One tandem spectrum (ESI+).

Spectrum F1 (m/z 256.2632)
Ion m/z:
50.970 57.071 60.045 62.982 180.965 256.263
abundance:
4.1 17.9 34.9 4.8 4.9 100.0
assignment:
- [C4H9+] [C2H6NO+] - - [precursor]
Result: C16H34NO+; most likely C16H33NO as [M+H]+. No structure assigned. Confidence 0.77. tR 380 s.
Chance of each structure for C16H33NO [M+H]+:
  N-tetradecylacetamide, CCCCCCCCCCCCCCNC(C)=O (0.12)
  2-(7-methyltridecan-7-ylamino)acetaldehyde, CCCCCCC(C)(CCCCCC)NCC=O (0.05)
  N-tetradecan-2-ylacetamide, CCCCCCCCCCCCC(C)NC(C)=O (0.03)
  none of these (0.80)

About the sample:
Sample origin: Escherichia coli
Acquired on: Q Exactive HF
Preparation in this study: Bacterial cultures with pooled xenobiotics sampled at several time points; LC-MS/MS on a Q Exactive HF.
Sample metadata: treatment: control (no xenobiotics); time: time point 4; method: Q Exactive HF
Data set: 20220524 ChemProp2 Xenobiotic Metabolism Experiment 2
